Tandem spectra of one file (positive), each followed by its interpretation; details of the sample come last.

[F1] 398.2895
73.029,16 [C3H5O2+] 89.060,15 128.070,4 [C6H10NO2+] 133.086,9 184.133,100 [C10H18NO2+] 185.137,5
Annotation: Composition C22H40NO5+; not identified further. This scan alone may not settle the call. Estimated probability 0.96. Eluted at 3.1 min.

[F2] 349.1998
67.054,16 [C5H7+] 69.070,21 [C5H9+] 71.049,13 [C4H7O+] 79.054,20 [C6H7+] 81.070,20 [C6H9+] 83.049,13 [C5H7O+] 83.086,13 [C6H11+] 85.028,15 [C4H5O2+] 87.044,30 [C4H7O2+] 91.054,24 [C7H7+] 93.070,51 [C7H9+] 95.049,14 [C6H7O+] 95.086,34 [C7H11+] 97.065,14 [C6H9O+] 99.044,22 [C5H7O2+] 105.070,19 [C8H9+] 107.049,23 [C7H7O+] 107.085,41 [C8H11+] 109.065,18 [C7H9O+] 111.044,39 [C6H7O2+] 111.080,12 [C7H11O+] 117.070,15 [C9H9+] 121.065,14 [C8H9O+] 133.065,13 [C9H9O+] 135.080,29 [C9H11O+] 145.101,13 [C11H13+] 153.091,14 [C9H13O2+] 155.085,13 [C12H11+] 159.080,21 [C11H11O+] 161.096,13 [C11H13O+] 173.096,12 [C12H13O+] 201.091,16 [C13H13O2+] 219.101,19 [C13H15O3+] 313.179,13 [C20H25O3+ (loss of 2 H2O)] 331.190,18 [C20H27O4+ (loss of H2O)] 349.199,100 [C20H29O5+ precursor]
Annotation: [M+H]+ of C20H28O5; best candidate, uncertain: CCC=CCC1C(=O)C=CC1(CCCCC1CCC(=O)O1)OC(C)=O. Estimated probability 0.52. Eluted at 3.0 min.
Chance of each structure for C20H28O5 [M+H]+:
52% CCC=CCC1C(=O)C=CC1(CCCCC1CCC(=O)O1)OC(C)=O
48% something else

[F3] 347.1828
67.055,6 [C5H7+] 81.070,9 [C6H9+] 93.070,5 [C7H9+] 95.085,7 [C7H11+] 105.070,5 [C8H9+] 113.060,4 [C6H9O2+] 119.085,4 [C9H11+] 121.064,9 [C8H9O+] 121.101,5 [C9H13+] 149.060,9 [C9H9O2+] 179.034,9 [C9H7O4+] 181.050,8 [C9H9O4+] 204.078,8 221.044,78 [C11H9O5+] 221.080,4 [C12H13O4+] 222.048,5 245.118,15 [C15H17O3+] 261.111,7 [C15H17O4+ (loss of C5H10O)] 287.127,8 [C17H19O4+ (loss of C3H8O)] 305.137,44 [C17H21O5+ (loss of C3H6)] 329.174,4 [C20H25O4+ (loss of H2O)] 347.183,100 [C20H27O5+ precursor]
Annotation: Ion formula probably C20H27O5+. This scan alone may not settle the call. Estimated probability 0.67. Eluted at 3.1 min.

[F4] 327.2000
73.029,15 [C3H5O2+] 87.044,9 [C4H7O2+] 89.060,100 [C4H9O2+] 133.086,58 [C6H13O3+] 177.112,12 [C8H17O4+] 283.174,13 [C12H27O7+ (loss of C2H4O)]
Annotation: Likely heptaethylene glycol, OCCOCCOCCOCCOCCOCCOCCO (C14H30O8, [M+H]+). Likely class: Organooxygen compounds. Estimated probability 0.74. Eluted at 3.1 min.
Chance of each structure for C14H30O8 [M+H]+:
74% heptaethylene glycol, OCCOCCOCCOCCOCCOCCOCCO
26% something else

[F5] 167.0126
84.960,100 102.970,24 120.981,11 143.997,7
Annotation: Reads as inorganic or metal-containing ion. Estimated probability 0.80. Eluted at 3.1 min.

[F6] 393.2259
57.070,3 [C4H9+] 67.055,5 [C5H7+] 69.070,3 [C5H9+] 71.049,4 [C4H7O+] 71.086,4 [C5H11+] 79.054,4 [C6H7+] 81.033,3 [C5H5O+] 81.070,8 [C6H9+] 91.054,4 [C7H7+] 93.070,7 [C7H9+] 95.049,5 [C6H7O+] 95.086,5 [C7H11+] 97.065,4 [C6H9O+] 99.080,4 [C6H11O+] 101.975,4 107.049,4 [C7H7O+] 107.086,6 [C8H11+] 109.065,7 [C7H9O+] 109.101,3 [C8H13+] 111.044,4 [C6H7O2+] 119.086,4 [C9H11+] 121.065,5 [C8H9O+] 121.101,6 [C9H13+] 131.086,4 [C10H11+] 133.102,4 [C10H13+] 143.086,6 [C11H11+] 147.080,4 [C10H11O+] 149.023,30 [C8H5O3+] 149.096,5 [C10H13O+] 150.027,18 157.100,5 [C12H13+] 375.218,7 [C22H31O5+ (loss of H2O)] 376.249,5 393.227,100 [C22H33O6+ precursor]
Annotation: Likely formula C22H32O6 ([M+H]+, ion C22H33O6+). Estimated probability 0.82. Eluted at 3.1 min.
Chance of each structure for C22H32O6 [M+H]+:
8% 10-hydroperoxy-h4-neuroprostane, CCC=CCC1C2CC(OO2)C1C=CC(CC=CCC=CCCC(=O)O)OO
5% 11-Hydroperoxy-H4-neuroprostane, CCC=CCC=CCC=CCC(C=CC1C2CC(OO2)C1CCC(=O)O)OO
5% CCC=CCC=CCC=CC=CC1CC(C(CC=CCCC(=O)O)OO)OO1
82% something else

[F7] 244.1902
55.055,10 [C4H7+] 57.070,4 [C4H9+] 67.055,4 [C5H7+] 69.070,8 [C5H9+] 81.070,12 [C6H9+] 83.086,11 [C6H11+] 86.060,4 [C4H8NO+] 95.085,9 [C7H11+] 97.101,10 [C7H13+] 100.076,20 [C5H10NO+] 163.148,14 [C12H19+ (loss of CH7NO3)] 180.174,26 [C12H22N+ (loss of CH2O2 + H2O)] 208.169,4 [C13H22NO+ (loss of 2 H2O)] 226.181,92 [C13H24NO2+ (loss of H2O)] 226.216,100
Annotation: Likely formula C13H25NO3 ([M+H]+, ion C13H26NO3+). Estimated probability 0.97. Eluted at 3.0 min.
Chance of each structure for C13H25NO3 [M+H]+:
9% 13-amino-13-oxotridecanoic acid, NC(=O)CCCCCCCCCCCC(=O)O (in silico)
5% N-Undecanoylglycine, CCCCCCCCCCC(=O)NCC(=O)O
86% something else

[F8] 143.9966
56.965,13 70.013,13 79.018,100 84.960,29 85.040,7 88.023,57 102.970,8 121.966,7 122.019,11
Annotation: Small ions: 79.018 C5H3O+. Eluted at 3.1 min.

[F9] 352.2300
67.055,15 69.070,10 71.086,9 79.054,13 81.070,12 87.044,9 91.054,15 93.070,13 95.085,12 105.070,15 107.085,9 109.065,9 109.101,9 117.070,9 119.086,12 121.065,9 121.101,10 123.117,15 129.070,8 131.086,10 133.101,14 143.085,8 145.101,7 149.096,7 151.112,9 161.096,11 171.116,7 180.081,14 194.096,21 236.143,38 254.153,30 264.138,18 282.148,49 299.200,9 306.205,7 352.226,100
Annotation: Small ions: 151.112 C10H15O+, 149.096 C10H13O+, 145.101 C11H13+, 143.085 C11H11+, 133.101 C10H13+, 131.086 C10H11+, 129.070 C10H9+, 123.117 C9H15+, 121.101 C9H13+, 121.065 C8H9O+, 119.086 C9H11+, 117.070 C9H9+, 109.101 C8H13+, 109.065 C7H9O+, 107.085 C8H11+, 105.070 C8H9+, 95.085 C7H11+, 93.070 C7H9+, 91.054 C7H7+, 87.044 C4H7O2+, 81.070 C6H9+, 79.054 C6H7+, 71.086 C5H11+, 69.070 C5H9+, 67.055 C5H7+. Eluted at 3.1 min.

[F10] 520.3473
60.045,5 [C2H6NO+] 69.070,4 [C5H9+] 81.070,5 [C6H9+] 82.065,21 [C5H8N+] 83.086,5 [C6H11+] 85.028,10 [C4H5O2+] 91.054,5 [C7H7+] 93.070,8 [C7H9+] 94.065,10 [C6H8N+] 97.101,9 [C7H13+] 110.060,4 [C6H8NO+] 112.076,6 [C6H10NO+] 181.159,8 [C12H21O+] 278.247,5 [C18H32NO+] 290.247,20 308.258,100 [C19H34NO2+] 309.261,10 326.268,8 [C19H36NO3+] 470.311,27 [C25H44NO7+ (loss of CH6O2)] 471.313,4 488.321,11 [C25H46NO8+ (loss of CH4O)]
Annotation: Likely formula C26H49NO9 ([M+H]+, ion C26H50NO9+). Estimated probability 0.76. Eluted at 3.1 min.

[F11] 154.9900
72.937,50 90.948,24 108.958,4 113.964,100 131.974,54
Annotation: Reads as inorganic or metal-containing ion. Estimated probability 0.80. Eluted at 3.1 min.

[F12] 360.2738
56.050,18 [C3H6N+] 81.070,9 [C6H9+] 93.070,8 [C7H9+] 104.071,100 [C4H10NO2+] 190.122,7 [C12H16NO+] 238.216,9 [C15H28NO+] 360.273,61 [C19H38NO5+ precursor]
Annotation: Ion formula probably C19H38NO5+. Estimated probability 0.58. Eluted at 3.1 min.

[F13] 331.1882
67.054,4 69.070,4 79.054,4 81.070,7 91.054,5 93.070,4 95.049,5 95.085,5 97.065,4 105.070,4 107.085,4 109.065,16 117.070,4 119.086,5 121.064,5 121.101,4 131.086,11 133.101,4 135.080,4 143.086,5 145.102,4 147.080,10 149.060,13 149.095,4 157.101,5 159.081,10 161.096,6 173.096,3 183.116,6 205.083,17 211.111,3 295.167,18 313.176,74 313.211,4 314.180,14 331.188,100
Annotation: Ion formula probably C20H27O4+. This scan alone may not settle the call. Eluted at 3.2 min.

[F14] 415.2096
73.029,23 [C3H5O2+] 87.044,11 [C4H7O2+] 89.060,100 133.086,63 177.112,11 397.196,15 415.209,79 [C22H32NaO6+ precursor]
Annotation: Ion formula probably C22H32NaO6+. This ion alone may not settle the call. Estimated probability 0.63. Eluted at 3.1 min.

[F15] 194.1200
56.965,3 58.066,18 [C3H8N+] 79.054,3 [C6H7+] 87.044,5 [C4H7O2+] 89.060,30 91.054,2 [C7H7+] 93.070,6 [C7H9+] 107.049,3 [C7H7O+ (loss of C4H9NO)] 131.086,2 [C10H11+ (loss of CH5NO2)] 133.086,7 133.101,4 [C10H13+ (loss of CH3NO2)] 135.044,56 [C8H7O2+ (loss of C3H9N)] 194.117,100 [C11H16NO2+ precursor]
Annotation: Likely formula C11H15NO2 ([M+H]+, ion C11H16NO2+). Estimated probability 0.80. Eluted at 3.1 min.
Chance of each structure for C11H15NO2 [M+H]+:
20% Butyl 4-aminobenzoate, CCCCOC(=O)c1ccc(N)cc1
4% pentyl pyridine-4-carboxylate, CCCCCOC(=O)c1ccncc1
76% something else

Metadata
Source given for the study: environmental samples
Instrument: Q Exactive
Preparation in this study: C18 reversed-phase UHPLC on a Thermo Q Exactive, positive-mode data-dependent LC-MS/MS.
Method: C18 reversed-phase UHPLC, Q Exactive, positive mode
Dataset: EMP 500 Metabolomics
Repository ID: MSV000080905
